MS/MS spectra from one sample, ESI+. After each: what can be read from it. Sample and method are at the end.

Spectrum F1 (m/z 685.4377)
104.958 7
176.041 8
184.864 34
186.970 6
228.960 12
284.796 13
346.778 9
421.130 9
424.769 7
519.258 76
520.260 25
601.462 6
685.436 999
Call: Tentative composition C42H63NaO4P+. Another ion of the same compound would help confirm this. Observed at 6.9 min.

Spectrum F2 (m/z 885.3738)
83.008 22
91.016 137
119.052 904
120.056 54
337.016 32
357.115 28
375.128 21
377.046 135
378.054 23
417.077 24
455.096 91 C23H19O10+
495.132 99
496.136 41
531.125 31
571.161 149
572.163 34
573.178 32
611.198 41 C28H35O15+
612.196 27
649.213 376 C31H37O15+
650.219 122
651.221 37
689.243 478
690.250 176 C34H42O15+•
691.248 26
729.276 96
730.281 54
731.288 21
767.293 744
768.296 307
769.300 88
770.302 23
807.326 519 C36H55O20+
808.330 243
809.331 95
885.376 999 C42H61O20+ precursor
Call: Tentative composition C42H61O20+. Another ion of the same compound would help confirm this. Confidence 0.69. Observed at 6.6 min.

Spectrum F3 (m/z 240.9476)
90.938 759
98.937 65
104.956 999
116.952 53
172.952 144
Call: Reads as inorganic or metal-containing ion. Confidence 0.80. Observed at 9.4 min.

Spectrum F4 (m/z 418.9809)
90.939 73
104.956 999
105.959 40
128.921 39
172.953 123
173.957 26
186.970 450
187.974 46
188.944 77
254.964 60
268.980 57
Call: Reads as inorganic or metal-containing ion. Confidence 0.80. Observed at 9.5 min.

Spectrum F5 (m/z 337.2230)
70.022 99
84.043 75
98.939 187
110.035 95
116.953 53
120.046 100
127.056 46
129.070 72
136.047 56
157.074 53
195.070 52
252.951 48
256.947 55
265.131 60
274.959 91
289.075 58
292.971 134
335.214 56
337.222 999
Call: Low-mass fragments fit 110.035 C4H4N3O+. Observed at 4.4 min.

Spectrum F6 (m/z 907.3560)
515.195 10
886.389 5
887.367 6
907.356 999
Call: Tentative composition C42H60NaO20+. A better scan would help confirm this. Observed at 6.6 min.

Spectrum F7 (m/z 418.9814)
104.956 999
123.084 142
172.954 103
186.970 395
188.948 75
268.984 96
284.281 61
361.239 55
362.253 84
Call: Reads as inorganic or metal-containing ion. Confidence 0.80. Observed at 6.3 min.

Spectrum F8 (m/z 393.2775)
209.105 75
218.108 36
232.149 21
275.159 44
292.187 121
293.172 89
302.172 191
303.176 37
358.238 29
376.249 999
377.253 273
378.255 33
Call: Mass differences fit NH3 to 376.249. Formula candidates: C22H37N2O4+, score 0.26. Observed at 4.4 min.

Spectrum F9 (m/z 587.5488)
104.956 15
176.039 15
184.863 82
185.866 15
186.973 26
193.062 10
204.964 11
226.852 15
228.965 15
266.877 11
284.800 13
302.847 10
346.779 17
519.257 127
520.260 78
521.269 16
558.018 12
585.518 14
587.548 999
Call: Reads as inorganic or metal-containing ion. A better scan would help confirm this. Confidence 0.78. Observed at 6.9 min.

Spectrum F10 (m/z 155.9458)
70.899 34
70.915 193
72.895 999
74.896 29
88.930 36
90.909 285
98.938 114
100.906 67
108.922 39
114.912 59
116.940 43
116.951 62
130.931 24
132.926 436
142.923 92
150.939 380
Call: Reads as inorganic or metal-containing ion. Confidence 0.80. Observed at 9.6 min.

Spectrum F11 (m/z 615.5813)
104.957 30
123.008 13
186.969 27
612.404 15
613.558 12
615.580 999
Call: Reads as inorganic or metal-containing ion. Confidence 0.65. Observed at 8.9 min.

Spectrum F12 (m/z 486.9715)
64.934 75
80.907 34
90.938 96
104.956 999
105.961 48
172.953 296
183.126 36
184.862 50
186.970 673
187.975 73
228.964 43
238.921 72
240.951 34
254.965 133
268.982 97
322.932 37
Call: Reads as inorganic or metal-containing ion. Confidence 0.80. Observed at 9.5 min.

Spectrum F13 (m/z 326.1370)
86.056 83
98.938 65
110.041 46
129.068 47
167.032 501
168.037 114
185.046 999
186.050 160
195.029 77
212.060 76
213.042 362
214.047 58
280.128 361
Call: Formula candidates: C14H20N3O6+, score 0.22. Observed at 4.6 min.

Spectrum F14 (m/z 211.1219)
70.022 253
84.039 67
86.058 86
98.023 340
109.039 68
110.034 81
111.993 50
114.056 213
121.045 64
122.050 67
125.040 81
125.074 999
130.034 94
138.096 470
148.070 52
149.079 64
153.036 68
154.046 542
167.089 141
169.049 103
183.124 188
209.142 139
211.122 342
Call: Not annotated. Observed at 4.1 min.

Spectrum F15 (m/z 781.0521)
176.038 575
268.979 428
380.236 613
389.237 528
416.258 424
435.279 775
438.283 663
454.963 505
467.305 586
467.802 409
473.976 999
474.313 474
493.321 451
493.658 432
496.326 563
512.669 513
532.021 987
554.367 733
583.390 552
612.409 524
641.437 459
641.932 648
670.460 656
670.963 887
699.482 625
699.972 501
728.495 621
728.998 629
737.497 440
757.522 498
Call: Tentative composition C34H21O22+. A better scan would help confirm this. Some main peaks are unassigned, so the spectrum may be mixed. Observed at 8.9 min.

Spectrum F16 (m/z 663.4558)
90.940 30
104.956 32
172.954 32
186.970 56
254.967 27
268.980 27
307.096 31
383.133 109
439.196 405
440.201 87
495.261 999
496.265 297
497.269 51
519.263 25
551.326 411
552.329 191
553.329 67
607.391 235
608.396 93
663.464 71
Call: Tentative composition C42H64O4P+. This spectrum alone may not be enough to confirm it. Observed at 8.5 min.

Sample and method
Sample origin: Paenibacillus
MS platform: impact HD
Preparation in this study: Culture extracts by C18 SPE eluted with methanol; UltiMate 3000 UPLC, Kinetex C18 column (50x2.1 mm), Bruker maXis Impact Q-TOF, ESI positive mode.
Sample: medium: Nutrient Broth; treatment: coffee extract; time: 96 h; material: bacterial culture extract
Study: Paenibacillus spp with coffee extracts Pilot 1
